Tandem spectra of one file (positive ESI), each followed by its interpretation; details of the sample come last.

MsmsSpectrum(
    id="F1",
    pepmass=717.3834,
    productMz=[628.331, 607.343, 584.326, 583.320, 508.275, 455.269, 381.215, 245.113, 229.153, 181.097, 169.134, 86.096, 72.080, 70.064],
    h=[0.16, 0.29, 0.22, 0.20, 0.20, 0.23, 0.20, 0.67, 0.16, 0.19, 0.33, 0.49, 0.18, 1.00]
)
Small ions: 169.134 C9H17N2O+, 72.080 C4H10N+. Retention 11.0 min.

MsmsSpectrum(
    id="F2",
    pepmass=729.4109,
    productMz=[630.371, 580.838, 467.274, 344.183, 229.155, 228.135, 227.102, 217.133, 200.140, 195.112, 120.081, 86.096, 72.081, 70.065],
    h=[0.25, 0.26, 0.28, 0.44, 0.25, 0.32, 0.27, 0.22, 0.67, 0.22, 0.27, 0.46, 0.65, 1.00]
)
Small ions: 120.081 C8H10N+, 86.096 C5H12N+, 72.081 C4H10N+, 70.065 C4H8N+. Retention 11.2 min.

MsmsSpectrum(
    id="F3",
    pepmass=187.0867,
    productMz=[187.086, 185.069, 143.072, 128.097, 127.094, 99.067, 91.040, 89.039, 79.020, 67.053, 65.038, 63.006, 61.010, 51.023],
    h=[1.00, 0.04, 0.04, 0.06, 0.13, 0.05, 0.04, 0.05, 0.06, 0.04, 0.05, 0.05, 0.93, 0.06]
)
Ion formula probably C11H11N2O+. Much of the strong signal is not assigned to this ion. Retention 11.1 min.

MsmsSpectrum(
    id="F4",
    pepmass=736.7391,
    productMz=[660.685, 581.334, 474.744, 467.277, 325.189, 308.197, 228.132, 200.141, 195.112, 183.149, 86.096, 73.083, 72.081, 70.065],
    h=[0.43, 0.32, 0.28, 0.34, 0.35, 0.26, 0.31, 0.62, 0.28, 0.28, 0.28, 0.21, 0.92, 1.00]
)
Small ions: 86.096 C5H12N+, 72.081 C4H10N+, 70.065 C4H8N+. Retention 11.1 min.

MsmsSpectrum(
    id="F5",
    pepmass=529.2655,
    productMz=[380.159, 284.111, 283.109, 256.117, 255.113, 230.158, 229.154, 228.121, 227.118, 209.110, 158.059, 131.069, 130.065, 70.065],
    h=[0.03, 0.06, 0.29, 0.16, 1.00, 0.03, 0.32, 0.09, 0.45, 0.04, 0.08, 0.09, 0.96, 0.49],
    ion=["", "", "C16H15N2O3+", "", "C15H15N2O2+", "", "C11H21N2O3+", "", "C14H15N2O+", "", "C10H8NO+", "", "C9H8N+", "C4H8N+"]
)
Ion formula probably C27H37N4O7+. Another ion of the same compound would help confirm this. Retention 11.1 min.

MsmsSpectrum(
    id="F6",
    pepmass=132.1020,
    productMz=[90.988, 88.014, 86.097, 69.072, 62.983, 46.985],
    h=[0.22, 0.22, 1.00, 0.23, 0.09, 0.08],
    ion=["", "", "C5H12N+ (CH2O2 lost)", "", "", ""]
)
[M+H]+ of C6H13NO2; probably Isoleucine, CCC(C)C(N)C(=O)O or a near isomer. Likely class: Carboxylic acids and derivatives. This scan alone may not settle the call. Retention 11.1 min.
Candidates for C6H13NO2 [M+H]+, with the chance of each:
- Isoleucine, CCC(C)C(N)C(=O)O: 0.78
- not listed: 0.22

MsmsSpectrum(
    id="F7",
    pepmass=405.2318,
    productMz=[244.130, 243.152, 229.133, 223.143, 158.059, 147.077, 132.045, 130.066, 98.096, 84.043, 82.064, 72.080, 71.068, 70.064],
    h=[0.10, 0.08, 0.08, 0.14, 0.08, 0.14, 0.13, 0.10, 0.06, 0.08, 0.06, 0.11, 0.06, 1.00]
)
Small ions: 147.077 C5H11N2O3+, 130.066 C9H8N+, 98.096 C6H12N+, 72.080 C4H10N+, 70.064 C4H8N+. Retention 11.1 min.

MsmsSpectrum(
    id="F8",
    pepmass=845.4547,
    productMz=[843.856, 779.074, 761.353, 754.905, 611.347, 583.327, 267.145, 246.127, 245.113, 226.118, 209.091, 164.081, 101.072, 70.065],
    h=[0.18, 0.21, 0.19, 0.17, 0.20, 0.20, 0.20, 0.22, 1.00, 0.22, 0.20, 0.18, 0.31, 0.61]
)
Small ions: 70.065 C4H8N+. Retention 11.0 min.

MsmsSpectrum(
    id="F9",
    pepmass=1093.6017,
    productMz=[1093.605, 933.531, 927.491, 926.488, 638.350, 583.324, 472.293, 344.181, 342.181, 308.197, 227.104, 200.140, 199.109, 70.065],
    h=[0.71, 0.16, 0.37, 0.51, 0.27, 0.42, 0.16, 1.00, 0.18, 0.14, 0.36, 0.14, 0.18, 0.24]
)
Small ions: 70.065 C4H8N+. Retention 11.2 min.

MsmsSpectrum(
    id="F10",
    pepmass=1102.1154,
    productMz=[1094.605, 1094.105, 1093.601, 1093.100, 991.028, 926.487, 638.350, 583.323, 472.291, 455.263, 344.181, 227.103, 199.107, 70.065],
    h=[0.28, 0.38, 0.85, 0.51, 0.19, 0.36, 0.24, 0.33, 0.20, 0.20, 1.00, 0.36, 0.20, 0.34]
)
Small ions: 70.065 C4H8N+. Retention 11.2 min.

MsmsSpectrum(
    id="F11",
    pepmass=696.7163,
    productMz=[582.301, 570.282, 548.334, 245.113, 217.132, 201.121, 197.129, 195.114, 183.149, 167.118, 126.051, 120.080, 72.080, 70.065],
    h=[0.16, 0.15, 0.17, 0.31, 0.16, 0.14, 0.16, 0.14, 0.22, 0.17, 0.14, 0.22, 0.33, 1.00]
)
Small ions: 167.118 C9H15N2O+, 70.065 C4H8N+. Retention 11.1 min.

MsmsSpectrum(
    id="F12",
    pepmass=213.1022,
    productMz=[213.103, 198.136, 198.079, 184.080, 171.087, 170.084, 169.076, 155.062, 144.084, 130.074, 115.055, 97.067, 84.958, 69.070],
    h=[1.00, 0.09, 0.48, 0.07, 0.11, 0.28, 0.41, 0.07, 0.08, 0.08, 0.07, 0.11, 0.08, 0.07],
    ion=["precursor", "", "C12H10N2O+•", "", "", "C11H10N2+•", "C11H9N2+ (C2H4O lost)", "", "", "", "C9H7+ (C4H6N2O lost)", "", "", "C5H9+"]
)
Ion C13H13N2O+, likely [M+H]+ of C13H12N2O; structure open. This scan alone may not settle the call. Retention 11.1 min.
Candidates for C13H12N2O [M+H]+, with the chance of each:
- Harmine, COc1ccc2c(c1)[nH]c1c(C)nccc12: 0.23
- 6-Methoxyharman, COc1ccc2[nH]c3c(C)nccc3c2c1: 0.09
- not listed: 0.68

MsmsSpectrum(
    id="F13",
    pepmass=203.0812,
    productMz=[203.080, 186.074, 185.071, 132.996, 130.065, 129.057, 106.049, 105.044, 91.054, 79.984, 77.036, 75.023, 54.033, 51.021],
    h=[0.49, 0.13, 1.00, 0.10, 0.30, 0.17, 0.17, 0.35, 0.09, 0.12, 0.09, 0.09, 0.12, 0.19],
    ion=["precursor", "", "C11H9N2O+ (H2O lost)", "", "C9H8N+ (C2H3NO2 lost)", "C9H7N+•", "", "C6H5N2+ (C5H6O2 lost)", "C7H7+", "", "", "", "", ""]
)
Tentatively Vasicinone, O=c1c2ccccc2nc2n1CCC2O or a related isomer (C11H10N2O2, [M+H]+). Retention 11.1 min.
Candidates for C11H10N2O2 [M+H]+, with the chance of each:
- Vasicinone, O=c1c2ccccc2nc2n1CCC2O: 0.43
- not listed: 0.57

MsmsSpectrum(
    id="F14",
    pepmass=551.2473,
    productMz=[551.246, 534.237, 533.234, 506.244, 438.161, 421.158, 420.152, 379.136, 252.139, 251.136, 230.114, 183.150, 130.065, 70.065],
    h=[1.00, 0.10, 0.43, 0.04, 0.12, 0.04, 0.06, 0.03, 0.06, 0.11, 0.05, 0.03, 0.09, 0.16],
    ion=["precursor", "", "", "C29H33FN3O4+ (CFN lost)", "", "", "", "C21H17F2N4O+", "C17H18NO+", "C14H17F2N2+", "C9H16N3O4+", "C10H19N2O+", "C9H8N+", "C4H8N+"]
)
Ion formula probably C30H33F2N4O4+. Retention 11.0 min.

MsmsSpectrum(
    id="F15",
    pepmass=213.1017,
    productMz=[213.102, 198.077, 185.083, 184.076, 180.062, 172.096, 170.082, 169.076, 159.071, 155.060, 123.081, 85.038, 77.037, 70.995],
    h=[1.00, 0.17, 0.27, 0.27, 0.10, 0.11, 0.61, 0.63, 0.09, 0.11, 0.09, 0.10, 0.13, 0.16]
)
Precursor loses 3 H2O to 159.071. Small ions: 170.082 C8H12NO3+, 123.081 C8H11O+. Retention 11.0 min.

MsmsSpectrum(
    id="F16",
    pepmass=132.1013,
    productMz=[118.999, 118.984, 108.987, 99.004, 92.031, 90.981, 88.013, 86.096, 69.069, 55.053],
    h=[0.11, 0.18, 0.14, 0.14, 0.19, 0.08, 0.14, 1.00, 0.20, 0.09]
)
The ion is C6H14NO2+. This scan alone may not settle the call. Retention 11.0 min.

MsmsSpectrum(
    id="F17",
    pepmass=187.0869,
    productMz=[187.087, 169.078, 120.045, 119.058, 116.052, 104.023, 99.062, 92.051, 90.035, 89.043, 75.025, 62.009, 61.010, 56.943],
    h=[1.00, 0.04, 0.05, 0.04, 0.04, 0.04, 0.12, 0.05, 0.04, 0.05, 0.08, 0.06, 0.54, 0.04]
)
Ion formula probably C11H11N2O+. This scan alone may not settle the call. Retention 11.0 min.

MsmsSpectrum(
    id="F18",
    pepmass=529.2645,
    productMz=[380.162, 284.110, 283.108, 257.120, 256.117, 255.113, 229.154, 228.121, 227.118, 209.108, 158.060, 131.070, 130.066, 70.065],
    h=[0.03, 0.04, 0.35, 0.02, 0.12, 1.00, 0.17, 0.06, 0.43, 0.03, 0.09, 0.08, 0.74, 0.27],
    ion=["", "", "C16H15N2O3+", "", "", "C15H15N2O2+", "C11H21N2O3+", "", "C14H15N2O+", "", "C10H8NO+", "", "C9H8N+", "C4H8N+"]
)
Ion formula probably C27H37N4O7+. Another ion of the same compound would help confirm this. Retention 11.1 min.

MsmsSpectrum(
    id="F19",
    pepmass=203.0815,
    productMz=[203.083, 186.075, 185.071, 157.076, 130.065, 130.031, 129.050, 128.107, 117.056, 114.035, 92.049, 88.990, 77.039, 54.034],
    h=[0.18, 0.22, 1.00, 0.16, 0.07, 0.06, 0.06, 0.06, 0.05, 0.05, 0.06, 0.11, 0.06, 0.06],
    ion=["precursor", "", "C11H9N2O+ (H2O lost)", "C10H9N2+ (CH2O2 lost)", "C9H8N+ (C2H3NO2 lost)", "", "", "", "", "", "C6H6N+", "", "C6H5+ phenyl", "C3H4N+"]
)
[M+H]+ of C11H10N2O2, probably Vasicinone, O=c1c2ccccc2nc2n1CCC2O. Likely class: Diazanaphthalenes. This scan alone may not settle the call. Retention 11.1 min.
Candidates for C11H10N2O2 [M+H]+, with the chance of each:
- Vasicinone, O=c1c2ccccc2nc2n1CCC2O: 0.83
- not listed: 0.17

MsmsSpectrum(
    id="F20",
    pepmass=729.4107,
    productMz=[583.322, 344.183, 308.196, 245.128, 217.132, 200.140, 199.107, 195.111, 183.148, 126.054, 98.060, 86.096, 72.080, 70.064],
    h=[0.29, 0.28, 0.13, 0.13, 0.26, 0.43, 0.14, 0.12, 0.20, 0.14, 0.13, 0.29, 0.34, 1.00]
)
Small ions: 98.060 C5H8NO+, 86.096 C5H12N+, 72.080 C4H10N+. Retention 11.1 min.

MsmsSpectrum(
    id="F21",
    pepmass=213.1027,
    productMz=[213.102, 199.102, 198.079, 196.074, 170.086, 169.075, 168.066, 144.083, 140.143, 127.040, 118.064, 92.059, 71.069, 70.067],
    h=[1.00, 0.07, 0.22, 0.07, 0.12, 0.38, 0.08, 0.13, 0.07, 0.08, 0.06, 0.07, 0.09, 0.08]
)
Tentatively Harmine, COc1ccc2c(c1)[nH]c1c(C)nccc12 or a related isomer (C13H12N2O, [M+H]+). Retention 11.1 min.

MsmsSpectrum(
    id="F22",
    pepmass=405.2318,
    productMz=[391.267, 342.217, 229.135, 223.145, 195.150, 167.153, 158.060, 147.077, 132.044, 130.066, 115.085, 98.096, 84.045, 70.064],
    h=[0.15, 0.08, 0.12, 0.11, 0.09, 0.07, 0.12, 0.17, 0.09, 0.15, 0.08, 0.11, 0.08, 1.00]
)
Small ions: 147.077 C5H11N2O3+, 84.045 C4H6NO+. Retention 11.1 min.

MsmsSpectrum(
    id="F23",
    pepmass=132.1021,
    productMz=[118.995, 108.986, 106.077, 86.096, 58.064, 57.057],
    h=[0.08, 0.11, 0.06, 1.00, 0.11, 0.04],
    ion=["", "", "", "C5H12N+ (CH2O2 lost)", "C3H8N+ (C3H6O2 lost)", ""]
)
[M+H]+ of C6H13NO2; probably Isoleucine, CCC(C)C(N)C(=O)O or a near isomer. Likely class: Carboxylic acids and derivatives. This scan alone may not settle the call. Retention 11.0 min.
Candidates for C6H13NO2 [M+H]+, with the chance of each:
- Isoleucine, CCC(C)C(N)C(=O)O: 0.74
- not listed: 0.26

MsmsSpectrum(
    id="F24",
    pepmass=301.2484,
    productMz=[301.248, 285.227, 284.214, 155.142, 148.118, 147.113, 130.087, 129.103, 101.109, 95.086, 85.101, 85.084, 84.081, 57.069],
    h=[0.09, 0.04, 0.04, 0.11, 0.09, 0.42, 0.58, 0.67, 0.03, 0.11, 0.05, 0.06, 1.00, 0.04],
    ion=["precursor", "", "", "C10H19O+", "", "C6H15N2O2+", "C6H12NO2+", "C6H13N2O+", "", "C7H11+", "C6H13+", "", "C5H10N+", ""]
)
[M+H]+ of C16H32N2O3; best candidate, uncertain: Lys-C10:0, CCCCCCCCCC(=O)NC(CCCCN)C(=O)O. Likely class: Carboxylic acids and derivatives. Retention 11.0 min.
Candidates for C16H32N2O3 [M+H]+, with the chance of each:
- Lys-C10:0, CCCCCCCCCC(=O)NC(CCCCN)C(=O)O: 0.64
- not listed: 0.36

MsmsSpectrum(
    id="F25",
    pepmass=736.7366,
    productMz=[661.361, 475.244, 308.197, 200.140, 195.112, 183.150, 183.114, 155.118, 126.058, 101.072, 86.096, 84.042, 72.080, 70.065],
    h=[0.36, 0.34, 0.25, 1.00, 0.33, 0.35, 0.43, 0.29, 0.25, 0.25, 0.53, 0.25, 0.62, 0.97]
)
Small ions: 155.118 C8H15N2O+, 86.096 C5H12N+, 72.080 C4H10N+, 70.065 C4H8N+. Retention 11.2 min.

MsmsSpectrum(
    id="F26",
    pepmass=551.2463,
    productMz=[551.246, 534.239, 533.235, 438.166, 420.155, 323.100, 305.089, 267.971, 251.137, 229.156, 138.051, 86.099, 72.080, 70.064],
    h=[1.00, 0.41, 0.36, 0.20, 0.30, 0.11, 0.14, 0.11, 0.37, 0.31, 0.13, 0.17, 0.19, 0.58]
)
Precursor loses H2O to 533.235. Retention 11.0 min.

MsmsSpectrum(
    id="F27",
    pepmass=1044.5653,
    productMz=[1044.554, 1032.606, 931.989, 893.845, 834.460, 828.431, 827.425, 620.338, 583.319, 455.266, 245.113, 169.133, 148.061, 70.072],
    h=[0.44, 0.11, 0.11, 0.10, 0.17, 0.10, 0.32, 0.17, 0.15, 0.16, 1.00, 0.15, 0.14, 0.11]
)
Small ions: 148.061 C5H10NO4+. Retention 11.1 min.

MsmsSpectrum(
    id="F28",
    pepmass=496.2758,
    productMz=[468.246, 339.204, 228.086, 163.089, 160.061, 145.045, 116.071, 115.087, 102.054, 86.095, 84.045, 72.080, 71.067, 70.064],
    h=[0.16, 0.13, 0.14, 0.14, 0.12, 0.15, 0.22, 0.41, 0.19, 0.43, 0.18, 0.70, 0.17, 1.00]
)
Precursor loses C2H4 to 468.246. Small ions: 116.071 C5H10NO2+, 115.087 C5H11N2O+, 102.054 C4H8NO2+, 72.080 C4H10N+, 70.064 C4H8N+. Retention 11.1 min.

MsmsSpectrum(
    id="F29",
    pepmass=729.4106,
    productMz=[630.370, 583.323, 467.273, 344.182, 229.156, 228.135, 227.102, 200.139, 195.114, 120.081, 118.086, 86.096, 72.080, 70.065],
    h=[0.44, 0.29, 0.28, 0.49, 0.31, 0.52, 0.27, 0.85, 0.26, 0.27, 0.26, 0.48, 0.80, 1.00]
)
Small ions: 120.081 C8H10N+, 118.086 C5H12NO2+, 70.065 C4H8N+. Retention 11.1 min.

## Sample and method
Species: Pseudomonas aeruginosa
Instrument: timsTOF Pro
Preparation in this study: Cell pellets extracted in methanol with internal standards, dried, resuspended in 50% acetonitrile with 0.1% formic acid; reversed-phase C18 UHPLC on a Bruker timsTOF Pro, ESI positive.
Sample metadata: material: bacterial cell pellet; method: reversed-phase C18 LC-MS, ESI positive, timsTOF Pro; extract: methanol; time: grown to OD600 about 2; strain: isolate Psae1837; medium: LB medium
Dataset: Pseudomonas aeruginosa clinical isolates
Keywords: Pseudomonas aeruginosa
